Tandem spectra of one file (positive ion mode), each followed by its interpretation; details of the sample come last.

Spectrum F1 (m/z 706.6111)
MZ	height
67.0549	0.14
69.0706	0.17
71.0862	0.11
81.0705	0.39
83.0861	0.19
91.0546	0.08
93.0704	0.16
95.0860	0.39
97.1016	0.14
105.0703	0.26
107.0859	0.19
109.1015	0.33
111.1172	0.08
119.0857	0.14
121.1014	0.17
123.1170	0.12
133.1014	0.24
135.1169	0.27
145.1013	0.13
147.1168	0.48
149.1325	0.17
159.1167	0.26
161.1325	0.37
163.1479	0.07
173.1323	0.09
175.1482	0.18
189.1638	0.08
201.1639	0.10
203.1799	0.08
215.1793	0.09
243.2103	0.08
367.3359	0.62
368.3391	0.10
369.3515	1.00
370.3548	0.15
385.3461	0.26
Likely the lipid CE 20:4;O (C47H76O3, [M+NH4]+). (p = 0.77). RT = 725 s.
Peak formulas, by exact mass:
- m/z 67.0549 C5H7+
- m/z 69.0706 C5H9+
- m/z 71.0862 C5H11+
- m/z 81.0705 C6H9+
- m/z 83.0861 C6H11+
- m/z 91.0546 C7H7+
- m/z 93.0704 C7H9+
- m/z 95.0860 C7H11+
- m/z 97.1016 C7H13+
- m/z 105.0703 C8H9+
- m/z 107.0859 C8H11+
- m/z 109.1015 C8H13+
- m/z 111.1172 C8H15+
- m/z 119.0857 C9H11+
- m/z 121.1014 C9H13+
- m/z 123.1170 C9H15+
- m/z 133.1014 C10H13+
- m/z 135.1169 C10H15+
- m/z 145.1013 C11H13+
- m/z 147.1168 C11H15+
- m/z 149.1325 C11H17+
- m/z 159.1167 C12H15+
- m/z 161.1325 C12H17+
- m/z 163.1479 C12H19+
- m/z 173.1323 C13H17+
- m/z 175.1482 C13H19+
- m/z 189.1638 C14H21+
- m/z 201.1639 C15H21+
- m/z 203.1799 C15H23+
- m/z 215.1793 C16H23+
- m/z 243.2103 C18H27+
- m/z 367.3359 C27H43+
- m/z 369.3515 C27H45+
- m/z 385.3461 C27H45O+

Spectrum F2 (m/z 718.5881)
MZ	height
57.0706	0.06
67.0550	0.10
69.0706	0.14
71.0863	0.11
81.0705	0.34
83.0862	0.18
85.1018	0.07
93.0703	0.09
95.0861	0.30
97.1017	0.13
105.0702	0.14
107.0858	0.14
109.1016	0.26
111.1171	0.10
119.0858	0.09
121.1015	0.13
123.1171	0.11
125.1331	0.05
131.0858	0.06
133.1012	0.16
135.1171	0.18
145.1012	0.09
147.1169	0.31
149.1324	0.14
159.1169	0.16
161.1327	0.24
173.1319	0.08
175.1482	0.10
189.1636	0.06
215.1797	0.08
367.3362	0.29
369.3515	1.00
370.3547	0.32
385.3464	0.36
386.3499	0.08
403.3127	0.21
Ion formula probably C45H81ClNO3+. (p = 0.53). RT = 725 s.
Peak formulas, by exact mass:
- m/z 57.0706 C4H9+
- m/z 67.0550 C5H7+
- m/z 69.0706 C5H9+
- m/z 71.0863 C5H11+
- m/z 81.0705 C6H9+
- m/z 83.0862 C6H11+
- m/z 85.1018 C6H13+
- m/z 93.0703 C7H9+
- m/z 95.0861 C7H11+
- m/z 97.1017 C7H13+
- m/z 105.0702 C8H9+
- m/z 107.0858 C8H11+
- m/z 109.1016 C8H13+
- m/z 111.1171 C8H15+
- m/z 119.0858 C9H11+
- m/z 121.1015 C9H13+
- m/z 123.1171 C9H15+
- m/z 125.1331 C9H17+
- m/z 131.0858 C10H11+
- m/z 133.1012 C10H13+
- m/z 135.1171 C10H15+
- m/z 145.1012 C11H13+
- m/z 147.1169 C11H15+
- m/z 149.1324 C11H17+
- m/z 159.1169 C12H15+
- m/z 161.1327 C12H17+
- m/z 173.1319 C13H17+
- m/z 175.1482 C13H19+
- m/z 189.1636 C14H21+
- m/z 215.1797 C16H23+
- m/z 367.3362 C27H43+
- m/z 369.3515 C27H45+
- m/z 385.3464 C27H45O+
- m/z 403.3127 C27H44Cl+

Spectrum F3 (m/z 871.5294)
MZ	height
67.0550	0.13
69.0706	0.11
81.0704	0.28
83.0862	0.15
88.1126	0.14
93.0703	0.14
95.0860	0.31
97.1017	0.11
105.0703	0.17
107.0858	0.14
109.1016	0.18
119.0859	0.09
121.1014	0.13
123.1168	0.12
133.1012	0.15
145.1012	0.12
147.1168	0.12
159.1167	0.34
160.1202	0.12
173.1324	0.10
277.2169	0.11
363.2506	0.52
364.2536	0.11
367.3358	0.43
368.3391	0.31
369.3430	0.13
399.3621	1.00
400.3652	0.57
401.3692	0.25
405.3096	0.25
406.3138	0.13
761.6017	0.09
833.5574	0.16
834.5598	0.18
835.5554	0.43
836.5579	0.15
Neutral losses: HCl to 835.5554. By mass alone: 159.1167 C12H15+, 147.1168 C11H15+, 145.1012 C11H13+, 133.1012 C10H13+, 123.1168 C9H15+, 121.1014 C9H13+, 119.0859 C9H11+, 109.1016 C8H13+, 107.0858 C8H11+, 105.0703 C8H9+, 97.1017 C7H13+, 95.0860 C7H11+, 93.0703 C7H9+, 88.1126 C5H14N+, 83.0862 C6H11+, 81.0704 C6H9+, 69.0706 C5H9+, 67.0550 C5H7+. Formula: undetermined. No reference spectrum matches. RT = 726 s

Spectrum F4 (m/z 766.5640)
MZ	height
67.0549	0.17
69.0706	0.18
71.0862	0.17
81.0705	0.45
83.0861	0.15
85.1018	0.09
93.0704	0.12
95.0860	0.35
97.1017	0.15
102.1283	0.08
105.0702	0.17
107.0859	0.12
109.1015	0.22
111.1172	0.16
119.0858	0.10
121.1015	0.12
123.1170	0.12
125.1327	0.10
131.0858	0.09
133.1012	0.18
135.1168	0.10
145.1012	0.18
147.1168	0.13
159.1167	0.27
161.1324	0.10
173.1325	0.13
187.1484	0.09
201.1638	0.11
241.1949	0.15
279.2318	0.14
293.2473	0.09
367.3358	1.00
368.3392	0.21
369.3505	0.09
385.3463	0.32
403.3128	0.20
By mass alone: 173.1325 C13H17+, 161.1324 C12H17+, 159.1167 C12H15+, 147.1168 C11H15+, 145.1012 C11H13+, 135.1168 C10H15+, 133.1012 C10H13+, 131.0858 C10H11+, 125.1327 C9H17+, 123.1170 C9H15+, 121.1015 C9H13+, 119.0858 C9H11+, 111.1172 C8H15+, 109.1015 C8H13+, 107.0859 C8H11+, 105.0702 C8H9+, 102.1283 C6H16N+, 97.1017 C7H13+, 95.0860 C7H11+, 93.0704 C7H9+, 85.1018 C6H13+, 83.0861 C6H11+, 81.0705 C6H9+, 71.0862 C5H11+, 69.0706 C5H9+, 67.0549 C5H7+. Formula: undetermined. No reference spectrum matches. RT = 726 s

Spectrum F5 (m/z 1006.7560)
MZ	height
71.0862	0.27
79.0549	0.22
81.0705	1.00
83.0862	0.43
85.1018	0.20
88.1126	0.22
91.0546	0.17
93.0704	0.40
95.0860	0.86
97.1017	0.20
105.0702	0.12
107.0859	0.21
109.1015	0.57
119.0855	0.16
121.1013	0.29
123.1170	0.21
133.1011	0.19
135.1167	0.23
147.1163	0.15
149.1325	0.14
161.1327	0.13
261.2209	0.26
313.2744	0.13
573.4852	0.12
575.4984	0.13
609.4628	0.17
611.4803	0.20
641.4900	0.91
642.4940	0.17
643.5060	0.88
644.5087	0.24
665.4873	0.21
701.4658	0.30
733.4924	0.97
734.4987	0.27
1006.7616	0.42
By mass alone: 161.1327 C12H17+, 149.1325 C11H17+, 135.1167 C10H15+, 133.1011 C10H13+, 123.1170 C9H15+, 121.1013 C9H13+, 119.0855 C9H11+, 109.1015 C8H13+, 107.0859 C8H11+, 105.0702 C8H9+, 97.1017 C7H13+, 95.0860 C7H11+, 93.0704 C7H9+, 91.0546 C7H7+, 88.1126 C5H14N+, 85.1018 C6H13+, 83.0862 C6H11+, 81.0705 C6H9+, 79.0549 C6H7+, 71.0862 C5H11+. Possible markers: 91.0546 (benzyl or tropylium). Formula: undetermined. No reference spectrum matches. RT = 727 s

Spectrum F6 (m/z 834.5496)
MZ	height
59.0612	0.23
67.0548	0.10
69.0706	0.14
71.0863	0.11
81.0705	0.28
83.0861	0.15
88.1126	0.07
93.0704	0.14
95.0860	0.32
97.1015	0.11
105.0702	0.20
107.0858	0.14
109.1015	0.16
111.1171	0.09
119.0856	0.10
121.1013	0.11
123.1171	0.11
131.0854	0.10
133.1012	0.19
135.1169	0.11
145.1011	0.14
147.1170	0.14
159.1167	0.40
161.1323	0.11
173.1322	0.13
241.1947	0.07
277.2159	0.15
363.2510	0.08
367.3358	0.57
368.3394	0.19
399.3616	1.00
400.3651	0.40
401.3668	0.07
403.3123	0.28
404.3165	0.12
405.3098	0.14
By mass alone: 161.1323 C12H17+, 159.1167 C12H15+, 147.1170 C11H15+, 145.1011 C11H13+, 135.1169 C10H15+, 133.1012 C10H13+, 131.0854 C10H11+, 123.1171 C9H15+, 121.1013 C9H13+, 119.0856 C9H11+, 111.1171 C8H15+, 109.1015 C8H13+, 107.0858 C8H11+, 105.0702 C8H9+, 97.1015 C7H13+, 95.0860 C7H11+, 93.0704 C7H9+, 88.1126 C5H14N+, 83.0861 C6H11+, 81.0705 C6H9+, 71.0863 C5H11+, 69.0706 C5H9+, 67.0548 C5H7+, 59.0612 C2H7N2+. Formula: undetermined. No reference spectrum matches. RT = 727 s

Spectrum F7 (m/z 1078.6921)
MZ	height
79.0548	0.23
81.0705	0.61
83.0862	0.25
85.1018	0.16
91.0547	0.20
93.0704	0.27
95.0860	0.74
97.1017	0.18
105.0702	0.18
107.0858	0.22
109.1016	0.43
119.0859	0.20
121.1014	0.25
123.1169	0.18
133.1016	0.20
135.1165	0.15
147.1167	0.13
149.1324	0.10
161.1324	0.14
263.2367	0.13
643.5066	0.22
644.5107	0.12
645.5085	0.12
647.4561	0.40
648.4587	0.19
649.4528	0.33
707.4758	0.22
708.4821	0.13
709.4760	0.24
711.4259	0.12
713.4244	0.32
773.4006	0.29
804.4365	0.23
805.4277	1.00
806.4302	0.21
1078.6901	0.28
By mass alone: 161.1324 C12H17+, 149.1324 C11H17+, 147.1167 C11H15+, 133.1016 C10H13+, 123.1169 C9H15+, 121.1014 C9H13+, 119.0859 C9H11+, 109.1016 C8H13+, 107.0858 C8H11+, 105.0702 C8H9+, 97.1017 C7H13+, 95.0860 C7H11+, 93.0704 C7H9+, 91.0547 C7H7+, 85.1018 C6H13+, 83.0862 C6H11+, 81.0705 C6H9+, 79.0548 C6H7+. Possible markers: 91.0547 (benzyl or tropylium). Formula: undetermined. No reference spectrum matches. RT = 730 s

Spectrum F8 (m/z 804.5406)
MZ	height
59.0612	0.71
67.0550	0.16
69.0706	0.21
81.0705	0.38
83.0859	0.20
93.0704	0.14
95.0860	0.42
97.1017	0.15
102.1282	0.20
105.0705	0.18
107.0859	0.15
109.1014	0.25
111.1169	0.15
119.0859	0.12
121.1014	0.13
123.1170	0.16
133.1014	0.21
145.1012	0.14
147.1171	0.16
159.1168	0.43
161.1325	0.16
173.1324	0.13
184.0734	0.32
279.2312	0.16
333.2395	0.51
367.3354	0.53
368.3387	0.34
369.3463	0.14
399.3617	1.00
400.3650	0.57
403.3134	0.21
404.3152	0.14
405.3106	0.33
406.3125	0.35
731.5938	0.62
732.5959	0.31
By mass alone: 161.1325 C12H17+, 159.1168 C12H15+, 147.1171 C11H15+, 145.1012 C11H13+, 133.1014 C10H13+, 123.1170 C9H15+, 121.1014 C9H13+, 119.0859 C9H11+, 111.1169 C8H15+, 109.1014 C8H13+, 107.0859 C8H11+, 105.0705 C8H9+, 102.1282 C6H16N+, 97.1017 C7H13+, 95.0860 C7H11+, 93.0704 C7H9+, 83.0859 C6H11+, 81.0705 C6H9+, 69.0706 C5H9+, 67.0550 C5H7+, 59.0612 C2H7N2+. Formula: undetermined. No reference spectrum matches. RT = 730 s

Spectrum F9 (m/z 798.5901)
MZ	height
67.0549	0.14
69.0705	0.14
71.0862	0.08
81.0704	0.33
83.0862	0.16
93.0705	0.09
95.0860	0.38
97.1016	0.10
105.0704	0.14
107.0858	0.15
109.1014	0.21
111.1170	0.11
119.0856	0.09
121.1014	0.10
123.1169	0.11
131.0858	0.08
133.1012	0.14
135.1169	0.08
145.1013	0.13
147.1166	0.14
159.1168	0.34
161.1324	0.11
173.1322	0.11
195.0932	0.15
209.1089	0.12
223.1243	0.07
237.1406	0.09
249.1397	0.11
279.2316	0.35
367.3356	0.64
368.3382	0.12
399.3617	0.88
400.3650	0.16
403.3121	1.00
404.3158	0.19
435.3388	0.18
By mass alone: 161.1324 C12H17+, 159.1168 C12H15+, 147.1166 C11H15+, 145.1013 C11H13+, 135.1169 C10H15+, 133.1012 C10H13+, 131.0858 C10H11+, 123.1169 C9H15+, 121.1014 C9H13+, 119.0856 C9H11+, 111.1170 C8H15+, 109.1014 C8H13+, 107.0858 C8H11+, 105.0704 C8H9+, 97.1016 C7H13+, 95.0860 C7H11+, 93.0705 C7H9+, 83.0862 C6H11+, 81.0704 C6H9+, 71.0862 C5H11+, 69.0705 C5H9+, 67.0549 C5H7+. Formula: undetermined. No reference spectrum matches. RT = 731 s

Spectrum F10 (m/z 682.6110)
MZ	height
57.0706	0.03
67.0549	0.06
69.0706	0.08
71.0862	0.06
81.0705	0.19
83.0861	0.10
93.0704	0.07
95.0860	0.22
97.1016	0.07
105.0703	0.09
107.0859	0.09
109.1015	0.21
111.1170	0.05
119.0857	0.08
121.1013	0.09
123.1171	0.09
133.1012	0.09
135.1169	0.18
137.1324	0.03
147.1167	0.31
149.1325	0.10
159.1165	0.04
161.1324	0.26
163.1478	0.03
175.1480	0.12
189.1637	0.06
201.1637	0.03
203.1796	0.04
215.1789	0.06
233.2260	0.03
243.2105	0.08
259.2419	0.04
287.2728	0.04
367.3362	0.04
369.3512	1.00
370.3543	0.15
Likely the lipid CE 18:2;O (C45H76O3, [M+NH4]+). (p = 0.84). RT = 731 s.
Peak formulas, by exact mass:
- m/z 67.0549 C5H7+
- m/z 69.0706 C5H9+
- m/z 71.0862 C5H11+
- m/z 81.0705 C6H9+
- m/z 83.0861 C6H11+
- m/z 93.0704 C7H9+
- m/z 95.0860 C7H11+
- m/z 97.1016 C7H13+
- m/z 105.0703 C8H9+
- m/z 107.0859 C8H11+
- m/z 109.1015 C8H13+
- m/z 111.1170 C8H15+
- m/z 119.0857 C9H11+
- m/z 121.1013 C9H13+
- m/z 123.1171 C9H15+
- m/z 133.1012 C10H13+
- m/z 135.1169 C10H15+
- m/z 147.1167 C11H15+
- m/z 149.1325 C11H17+
- m/z 159.1165 C12H15+
- m/z 161.1324 C12H17+
- m/z 175.1480 C13H19+
- m/z 189.1637 C14H21+
- m/z 215.1789 C16H23+
- m/z 243.2105 C18H27+
- m/z 369.3512 C27H45+

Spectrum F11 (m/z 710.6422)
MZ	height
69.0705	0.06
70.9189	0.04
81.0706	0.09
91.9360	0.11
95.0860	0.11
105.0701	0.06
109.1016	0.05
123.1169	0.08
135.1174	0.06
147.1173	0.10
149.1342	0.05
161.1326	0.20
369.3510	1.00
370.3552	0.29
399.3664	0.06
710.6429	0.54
Tentatively the lipid CE 20:2;O (C47H80O3, [M+NH4]+). (p = 0.75). RT = 732 s.
Peak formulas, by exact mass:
- m/z 69.0705 C5H9+
- m/z 81.0706 C6H9+
- m/z 95.0860 C7H11+
- m/z 105.0701 C8H9+
- m/z 109.1016 C8H13+
- m/z 123.1169 C9H15+
- m/z 135.1174 C10H15+
- m/z 147.1173 C11H15+
- m/z 161.1326 C12H17+
- m/z 369.3510 C27H45+
- m/z 710.6429 C47H84NO3+ (precursor)

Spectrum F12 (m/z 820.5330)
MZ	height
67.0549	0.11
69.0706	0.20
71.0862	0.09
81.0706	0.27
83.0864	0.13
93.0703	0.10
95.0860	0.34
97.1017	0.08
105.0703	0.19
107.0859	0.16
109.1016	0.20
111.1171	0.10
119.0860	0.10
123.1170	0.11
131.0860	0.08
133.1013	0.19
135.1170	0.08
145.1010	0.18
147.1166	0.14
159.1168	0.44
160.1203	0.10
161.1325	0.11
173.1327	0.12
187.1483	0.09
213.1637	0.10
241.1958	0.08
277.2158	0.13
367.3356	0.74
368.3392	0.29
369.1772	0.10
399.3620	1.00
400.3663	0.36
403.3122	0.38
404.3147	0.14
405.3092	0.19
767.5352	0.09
By mass alone: 173.1327 C13H17+, 161.1325 C12H17+, 159.1168 C12H15+, 145.1010 C11H13+, 135.1170 C10H15+, 133.1013 C10H13+, 131.0860 C10H11+, 123.1170 C9H15+, 119.0860 C9H11+, 111.1171 C8H15+, 109.1016 C8H13+, 107.0859 C8H11+, 105.0703 C8H9+, 97.1017 C7H13+, 95.0860 C7H11+, 93.0703 C7H9+, 83.0864 C6H11+, 81.0706 C6H9+, 71.0862 C5H11+, 69.0706 C5H9+, 67.0549 C5H7+. Formula: undetermined. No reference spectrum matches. RT = 732 s

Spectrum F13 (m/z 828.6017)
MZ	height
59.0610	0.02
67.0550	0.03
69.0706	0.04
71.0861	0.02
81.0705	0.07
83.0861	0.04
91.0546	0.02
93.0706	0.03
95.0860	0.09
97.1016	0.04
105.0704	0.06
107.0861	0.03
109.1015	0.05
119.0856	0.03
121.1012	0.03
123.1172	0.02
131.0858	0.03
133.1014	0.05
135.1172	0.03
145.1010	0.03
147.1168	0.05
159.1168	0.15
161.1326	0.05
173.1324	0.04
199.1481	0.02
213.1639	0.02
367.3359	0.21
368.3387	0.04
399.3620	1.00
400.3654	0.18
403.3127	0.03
By mass alone: 161.1326 C12H17+, 159.1168 C12H15+, 133.1014 C10H13+, 105.0704 C8H9+, 95.0860 C7H11+, 81.0705 C6H9+. Formula: undetermined. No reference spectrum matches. RT = 732 s

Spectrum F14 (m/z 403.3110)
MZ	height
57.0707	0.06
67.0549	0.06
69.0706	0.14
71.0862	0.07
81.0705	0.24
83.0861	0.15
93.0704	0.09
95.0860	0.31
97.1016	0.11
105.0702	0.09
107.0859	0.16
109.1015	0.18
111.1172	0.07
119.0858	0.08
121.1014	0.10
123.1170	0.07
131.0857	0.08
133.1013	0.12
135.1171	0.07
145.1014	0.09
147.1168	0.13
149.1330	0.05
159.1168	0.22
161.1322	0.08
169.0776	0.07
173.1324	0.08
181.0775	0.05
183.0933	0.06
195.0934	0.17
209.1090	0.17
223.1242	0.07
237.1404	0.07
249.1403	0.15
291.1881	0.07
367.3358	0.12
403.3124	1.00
Neutral losses: HCl to 367.3358. By mass alone: 159.1168 C12H15+, 149.1330 C11H17+, 147.1168 C11H15+, 145.1014 C11H13+, 135.1171 C10H15+, 133.1013 C10H13+, 131.0857 C10H11+, 123.1170 C9H15+, 121.1014 C9H13+, 119.0858 C9H11+, 111.1172 C8H15+, 109.1015 C8H13+, 107.0859 C8H11+, 105.0702 C8H9+, 97.1016 C7H13+, 95.0860 C7H11+, 93.0704 C7H9+, 83.0861 C6H11+, 81.0705 C6H9+, 71.0862 C5H11+, 69.0706 C5H9+, 67.0549 C5H7+, 57.0707 C4H9+. Tentative formulas, best first: C28H39N2+ 0.20. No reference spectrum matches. RT = 732 s

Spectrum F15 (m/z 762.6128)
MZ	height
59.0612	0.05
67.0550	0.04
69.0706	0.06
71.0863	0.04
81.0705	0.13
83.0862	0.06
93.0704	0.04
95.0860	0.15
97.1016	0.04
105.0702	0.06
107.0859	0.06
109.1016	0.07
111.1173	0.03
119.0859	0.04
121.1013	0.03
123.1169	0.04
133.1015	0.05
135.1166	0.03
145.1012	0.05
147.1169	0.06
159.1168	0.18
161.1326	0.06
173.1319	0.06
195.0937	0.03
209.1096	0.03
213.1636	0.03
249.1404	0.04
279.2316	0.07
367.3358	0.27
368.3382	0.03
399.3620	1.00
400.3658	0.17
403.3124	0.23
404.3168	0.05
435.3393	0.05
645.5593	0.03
By mass alone: 161.1326 C12H17+, 159.1168 C12H15+, 147.1169 C11H15+, 145.1012 C11H13+, 133.1015 C10H13+, 109.1016 C8H13+, 107.0859 C8H11+, 105.0702 C8H9+, 95.0860 C7H11+, 83.0862 C6H11+, 81.0705 C6H9+, 69.0706 C5H9+. Formula: undetermined. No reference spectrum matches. RT = 733 s

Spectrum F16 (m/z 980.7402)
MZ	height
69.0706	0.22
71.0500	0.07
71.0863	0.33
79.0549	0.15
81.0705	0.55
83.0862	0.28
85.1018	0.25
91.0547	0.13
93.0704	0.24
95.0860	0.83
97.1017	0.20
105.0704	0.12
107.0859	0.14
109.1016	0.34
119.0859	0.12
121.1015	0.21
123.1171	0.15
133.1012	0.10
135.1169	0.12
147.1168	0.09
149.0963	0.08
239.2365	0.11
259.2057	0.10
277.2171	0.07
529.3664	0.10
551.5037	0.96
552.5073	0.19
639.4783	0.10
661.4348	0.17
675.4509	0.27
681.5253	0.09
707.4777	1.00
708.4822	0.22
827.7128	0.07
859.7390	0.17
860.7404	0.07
By mass alone: 147.1168 C11H15+, 135.1169 C10H15+, 133.1012 C10H13+, 123.1171 C9H15+, 121.1015 C9H13+, 119.0859 C9H11+, 109.1016 C8H13+, 107.0859 C8H11+, 105.0704 C8H9+, 97.1017 C7H13+, 95.0860 C7H11+, 93.0704 C7H9+, 91.0547 C7H7+, 85.1018 C6H13+, 83.0862 C6H11+, 81.0705 C6H9+, 79.0549 C6H7+, 71.0863 C5H11+, 71.0500 C4H7O+, 69.0706 C5H9+. Formula: undetermined. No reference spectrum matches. RT = 736 s

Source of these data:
Organism or sample type: Homo sapiens
Study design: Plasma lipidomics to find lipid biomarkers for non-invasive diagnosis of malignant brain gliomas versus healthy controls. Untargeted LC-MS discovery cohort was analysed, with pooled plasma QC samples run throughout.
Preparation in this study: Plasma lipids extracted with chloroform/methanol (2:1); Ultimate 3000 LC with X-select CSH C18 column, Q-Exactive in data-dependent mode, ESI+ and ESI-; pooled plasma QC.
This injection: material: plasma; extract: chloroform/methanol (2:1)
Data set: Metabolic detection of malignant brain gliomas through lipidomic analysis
Tags: Malignant brain gliomas, Lipidomics
